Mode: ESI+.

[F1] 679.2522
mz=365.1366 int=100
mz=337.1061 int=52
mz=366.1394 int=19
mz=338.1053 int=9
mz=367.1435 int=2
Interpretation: Ion C38H40NaO10+, likely [2M+Na]+ of C19H20O5; structure open. This ion alone may not settle the call. Confidence 0.79. It comes off at 6.5 min.

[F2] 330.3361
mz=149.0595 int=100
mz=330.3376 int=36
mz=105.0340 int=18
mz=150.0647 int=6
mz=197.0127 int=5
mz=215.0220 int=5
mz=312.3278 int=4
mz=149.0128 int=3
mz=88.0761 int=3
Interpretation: The ion is C20H44NO2+. It comes off at 6.8 min.

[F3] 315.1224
mz=149.0594 int=100 = C9H9O2+ (C9H10O3 lost)
mz=105.0335 int=35 = C7H5O+
mz=150.0632 int=10
Interpretation: Likely Diethylene glycol dibenzoate, O=C(OCCOCCOC(=O)c1ccccc1)c1ccccc1 or a close isomer (C18H18O5, [M+H]+). Confidence 0.89. It comes off at 7.1 min.
Structure candidates for C18H18O5 [M+H]+, most likely first: Diethylene glycol dibenzoate, O=C(OCCOCCOC(=O)c1ccccc1)c1ccccc1: 0.42; not listed: 0.58

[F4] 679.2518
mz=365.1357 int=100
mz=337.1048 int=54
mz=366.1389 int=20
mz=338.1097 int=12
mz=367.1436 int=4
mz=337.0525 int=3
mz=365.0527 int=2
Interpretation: Candidate ion formulas, none certain: C40H39O10+ (100% of fragment height). It comes off at 7.1 min.

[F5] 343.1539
mz=163.0751 int=100 = C10H11O2+ (C10H12O3 lost)
mz=105.0333 int=79 = C7H5O+
mz=106.0370 int=13
mz=164.0794 int=11
mz=341.2700 int=6
mz=215.0231 int=5
mz=197.0103 int=4
Interpretation: Tentatively Di(propylene glycol) dibenzoate, CC(COCC(C)OC(=O)c1ccccc1)OC(=O)c1ccccc1 (C20H22O5, [M+H]+). Likely class: Benzene and substituted derivatives. Confidence 0.61. It comes off at 7.1 min.
Structure candidates for C20H22O5 [M+H]+, most likely first: Di(propylene glycol) dibenzoate, CC(COCC(C)OC(=O)c1ccccc1)OC(=O)c1ccccc1: 0.61; 2-(2-benzoyloxypropoxy)propyl benzoate, CC(COC(=O)c1ccccc1)OCC(C)OC(=O)c1ccccc1: 0.11; 3-(3-benzoyloxypropoxy)propyl benzoate, O=C(OCCCOCCCOC(=O)c1ccccc1)c1ccccc1: 0.10; 2-(1-benzoyloxypropan-2-yloxy)propyl benzoate, CC(COC(=O)c1ccccc1)OC(C)COC(=O)c1ccccc1: 0.09; not listed: 0.09

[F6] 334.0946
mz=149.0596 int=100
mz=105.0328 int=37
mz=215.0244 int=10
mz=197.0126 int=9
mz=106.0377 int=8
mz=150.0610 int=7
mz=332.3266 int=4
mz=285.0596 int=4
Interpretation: Unassigned. It comes off at 7.4 min.

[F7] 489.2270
mz=105.0699 int=100 = C8H9+
mz=487.3607 int=22
mz=119.0486 int=12 = C8H7O+
mz=249.1119 int=9 = C14H17O4+
mz=106.0730 int=8
mz=121.0650 int=8 = C8H9O+
mz=111.0445 int=3
mz=105.0457 int=3
mz=93.0689 int=2
Interpretation: Ion formula probably C30H33O6+. This ion alone may not settle the call. Confidence 0.82. It comes off at 7.7 min.

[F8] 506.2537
mz=105.0699 int=100 = C8H9+
mz=249.1117 int=32 = C14H17O4+
mz=119.0485 int=14 = C8H7O+
mz=121.0652 int=11 = C8H9O+
mz=106.0734 int=8
mz=111.0444 int=5 = C6H7O2+
mz=391.1533 int=5 = C24H23O5+ (C6H13NO lost)
mz=129.0553 int=4 = C6H9O3+
mz=369.1665 int=4
mz=83.0501 int=3
Interpretation: [M+NH4]+ of C30H32O6; a weak lead is Cc1ccc(C2OCC(C3OC(c4ccc(C)cc4)OC4COC(c5ccc(C)cc5)OC43)O2)cc1 or something close to it. Confidence 0.51. It comes off at 7.7 min.
Structure candidates for C30H32O6 [M+NH4]+, most likely first: Cc1ccc(C2OCC(C3OC(c4ccc(C)cc4)OC4COC(c5ccc(C)cc5)OC43)O2)cc1: 0.19; not listed: 0.81

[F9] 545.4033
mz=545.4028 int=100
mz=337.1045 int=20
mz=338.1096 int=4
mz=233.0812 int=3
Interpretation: Ion formula probably C28H58NaO8+. This ion alone may not settle the call. It comes off at 8.0 min.

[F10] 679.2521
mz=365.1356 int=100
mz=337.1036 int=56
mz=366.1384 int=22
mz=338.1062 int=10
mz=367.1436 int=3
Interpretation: Candidate ion formulas, none certain: C40H39O10+ (96% of fragment height). It comes off at 8.7 min.

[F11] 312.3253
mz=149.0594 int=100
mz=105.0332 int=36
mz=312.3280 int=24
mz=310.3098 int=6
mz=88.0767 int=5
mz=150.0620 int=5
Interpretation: The ion is C20H42NO+. This scan alone may not settle the call. Much of the strong signal is not assigned to this ion. It comes off at 8.9 min.

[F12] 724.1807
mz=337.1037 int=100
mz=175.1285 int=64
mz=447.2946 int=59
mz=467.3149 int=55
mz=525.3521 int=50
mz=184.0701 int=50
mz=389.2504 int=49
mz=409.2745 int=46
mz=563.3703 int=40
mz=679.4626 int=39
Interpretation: No confident match or formula. It comes off at 9.2 min.

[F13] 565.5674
mz=310.3116 int=100 = C20H40NO+
mz=282.2796 int=92 = C18H36NO+
mz=327.3383 int=28 = C20H43N2O+
mz=311.3160 int=26
mz=283.2830 int=24
mz=299.3030 int=22 = C18H39N2O+
mz=309.3250 int=19 = C20H41N2+
mz=281.2965 int=18 = C18H37N2+
mz=328.3402 int=11
mz=300.3104 int=6
Interpretation: Likely N-[2-(hexadecanoylamino)ethyl]octadecanamide, CCCCCCCCCCCCCCCCCC(=O)NCCNC(=O)CCCCCCCCCCCCCCC or a close isomer (C36H72N2O2, [M+H]+). Likely class: Fatty Acyls. Confidence 0.73. It comes off at 9.4 min.
Structure candidates for C36H72N2O2 [M+H]+, most likely first: N-[2-(hexadecanoylamino)ethyl]octadecanamide, CCCCCCCCCCCCCCCCCC(=O)NCCNC(=O)CCCCCCCCCCCCCCC: 0.73; not listed: 0.27

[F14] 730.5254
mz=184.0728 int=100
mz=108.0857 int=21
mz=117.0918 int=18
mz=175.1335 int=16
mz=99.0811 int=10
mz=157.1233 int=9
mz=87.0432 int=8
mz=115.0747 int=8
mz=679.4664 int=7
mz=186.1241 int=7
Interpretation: Small ions: 87.0432 C4H7O2+. It comes off at 9.9 min.

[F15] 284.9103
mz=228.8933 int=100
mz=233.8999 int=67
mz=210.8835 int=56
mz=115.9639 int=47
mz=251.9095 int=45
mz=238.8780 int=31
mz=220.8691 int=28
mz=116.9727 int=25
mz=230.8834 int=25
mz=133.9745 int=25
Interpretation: Reads as inorganic or metal-containing ion. Confidence 0.80. It comes off at 10.2 min.

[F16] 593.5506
mz=264.2672 int=100
mz=247.2416 int=73 = C18H31+
mz=311.2939 int=53 = C20H39O2+
mz=265.2551 int=48 = C18H33O+
mz=236.2363 int=41
mz=149.1330 int=22 = C11H17+
mz=109.1008 int=20 = C8H13+
mz=121.1007 int=18 = C9H13+
mz=312.2973 int=16
mz=282.2805 int=15
Interpretation: The ion is C38H73O4+. Likely class: Fatty Acyls. This scan alone may not settle the call. Confidence 0.97. It comes off at 10.2 min.

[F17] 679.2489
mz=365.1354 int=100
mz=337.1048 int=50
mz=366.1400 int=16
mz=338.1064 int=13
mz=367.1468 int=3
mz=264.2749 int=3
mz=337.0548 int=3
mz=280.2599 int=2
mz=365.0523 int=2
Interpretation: Candidate ion formulas, none certain: C29H43O18+ (90% of fragment height). It comes off at 10.3 min.

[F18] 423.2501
mz=180.9891 int=100 = C4H6O6P+
mz=152.9946 int=51 = C3H6O5P+
mz=162.9794 int=32 = C4H4O5P+
mz=198.9983 int=19 = C4H8O7P+
mz=134.9848 int=9 = C3H4O4P+
mz=237.0492 int=5
Interpretation: Ion C20H40O7P+, likely [M+H]+ of C20H39O7P; structure open. This scan alone may not settle the call. Confidence 0.84. It comes off at 10.4 min.
Structure candidates for C20H39O7P [M+H]+, most likely first: dibutyl 2-dibutoxyphosphorylbutanedioate, CCCCOC(=O)CC(C(=O)OCCCC)P(=O)(OCCCC)OCCCC: 0.30; (1,4-dioctoxy-1,4-dioxobutan-2-yl)phosphonic acid, CCCCCCCCOC(=O)CC(C(=O)OCCCCCCCC)P(=O)(O)O: 0.11; not listed: 0.59

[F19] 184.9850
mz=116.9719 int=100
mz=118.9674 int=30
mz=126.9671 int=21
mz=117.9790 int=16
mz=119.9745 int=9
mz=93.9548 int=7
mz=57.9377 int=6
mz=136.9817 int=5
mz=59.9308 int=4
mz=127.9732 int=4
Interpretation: Reads as inorganic or metal-containing ion. Confidence 0.80. It comes off at 10.6 min.

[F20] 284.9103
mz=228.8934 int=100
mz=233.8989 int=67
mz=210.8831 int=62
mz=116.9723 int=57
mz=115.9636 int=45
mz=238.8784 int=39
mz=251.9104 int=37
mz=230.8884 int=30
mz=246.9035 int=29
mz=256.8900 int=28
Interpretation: Reads as inorganic or metal-containing ion. Confidence 0.80. It comes off at 10.7 min.

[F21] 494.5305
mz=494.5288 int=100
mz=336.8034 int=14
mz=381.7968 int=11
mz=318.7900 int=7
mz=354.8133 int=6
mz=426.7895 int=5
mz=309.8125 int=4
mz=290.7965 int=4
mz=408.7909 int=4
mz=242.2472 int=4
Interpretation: Reads as inorganic or metal-containing ion. Confidence 0.80. It comes off at 11.0 min.

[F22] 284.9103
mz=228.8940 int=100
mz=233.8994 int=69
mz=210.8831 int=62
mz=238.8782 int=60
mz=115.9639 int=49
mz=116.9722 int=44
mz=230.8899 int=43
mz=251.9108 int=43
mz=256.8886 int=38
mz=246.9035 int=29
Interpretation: Reads as inorganic or metal-containing ion. Confidence 0.80. It comes off at 11.2 min.

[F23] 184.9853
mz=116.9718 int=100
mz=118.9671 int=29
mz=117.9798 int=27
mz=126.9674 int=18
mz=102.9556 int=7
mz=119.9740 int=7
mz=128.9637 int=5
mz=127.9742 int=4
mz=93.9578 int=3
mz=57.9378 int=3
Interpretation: Reads as inorganic or metal-containing ion. Confidence 0.80. It comes off at 11.3 min.

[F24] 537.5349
mz=282.2791 int=100 = C18H36NO+
mz=299.3051 int=31 = C18H39N2O+
mz=283.2821 int=22
mz=281.2937 int=18 = C18H37N2+
mz=381.7996 int=15
mz=426.7981 int=12
mz=336.8040 int=11
mz=363.7900 int=8
mz=300.3114 int=6
mz=318.7883 int=6
Interpretation: [M+H]+ of C34H68N2O2; a weak lead is N-[2-(hexadecanoylamino)ethyl]hexadecanamide, CCCCCCCCCCCCCCCC(=O)NCCNC(=O)CCCCCCCCCCCCCCC or something close to it. Likely class: Fatty Acyls. This scan alone may not settle the call. Confidence 0.53. It comes off at 11.3 min.
Structure candidates for C34H68N2O2 [M+H]+, most likely first: N-[2-(hexadecanoylamino)ethyl]hexadecanamide, CCCCCCCCCCCCCCCC(=O)NCCNC(=O)CCCCCCCCCCCCCCC: 0.53; not listed: 0.47

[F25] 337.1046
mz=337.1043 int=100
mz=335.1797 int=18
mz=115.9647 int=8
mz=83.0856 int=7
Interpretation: Ion formula probably C27H13+. May be an in-source fragment. It comes off at 11.7 min.

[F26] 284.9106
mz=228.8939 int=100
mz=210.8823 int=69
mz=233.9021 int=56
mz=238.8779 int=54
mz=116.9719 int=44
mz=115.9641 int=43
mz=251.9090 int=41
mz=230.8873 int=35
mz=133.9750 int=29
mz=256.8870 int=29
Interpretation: Reads as inorganic or metal-containing ion. Confidence 0.80. It comes off at 11.8 min.

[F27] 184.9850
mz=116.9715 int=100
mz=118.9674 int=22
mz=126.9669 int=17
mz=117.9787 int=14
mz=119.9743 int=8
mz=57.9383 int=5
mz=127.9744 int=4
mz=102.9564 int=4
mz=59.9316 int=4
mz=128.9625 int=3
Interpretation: Reads as inorganic or metal-containing ion. Confidence 0.80. It comes off at 11.8 min.

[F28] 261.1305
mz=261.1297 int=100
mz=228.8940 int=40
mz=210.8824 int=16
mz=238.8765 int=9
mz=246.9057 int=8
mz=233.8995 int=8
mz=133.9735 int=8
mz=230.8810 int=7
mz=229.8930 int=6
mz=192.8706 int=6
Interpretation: Reads as inorganic or metal-containing ion. Confidence 0.80. It comes off at 12.1 min.

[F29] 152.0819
mz=110.0718 int=100 = C5H8N3+ (C2H2O lost)
mz=124.0865 int=35 = C6H10N3+ (CO lost)
mz=83.0608 int=27 = C4H7N2+ (C3H3NO lost)
mz=109.0768 int=27 = C6H9N2+ (HNCO lost)
mz=107.0598 int=24 = C6H7N2+ (CH3NO lost)
mz=135.0902 int=22
mz=122.0843 int=22
mz=136.0994 int=18
mz=96.0814 int=16 = C6H10N+ (CN2O lost)
mz=96.0622 int=12
Interpretation: Ion C7H10N3O+, likely [M+H]+ of C7H9N3O; structure open. Confidence 0.86. It comes off at 12.1 min.
Structure candidates for C7H11N3O2 [M+H-H2O]+, most likely first: 1-Methyl-L-histidine, Cn1cnc(CC(N)C(=O)O)c1: 0.17; not listed: 0.83

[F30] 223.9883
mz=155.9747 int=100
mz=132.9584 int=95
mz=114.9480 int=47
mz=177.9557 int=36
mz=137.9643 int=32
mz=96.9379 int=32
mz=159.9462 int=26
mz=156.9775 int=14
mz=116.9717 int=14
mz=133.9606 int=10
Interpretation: Reads as inorganic or metal-containing ion. Confidence 0.80. It comes off at 12.1 min.

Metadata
Mass spectrometer: maXis
Method: C18 RP-UPLC maXis Impact positive mode
Run type: blank
Keywords: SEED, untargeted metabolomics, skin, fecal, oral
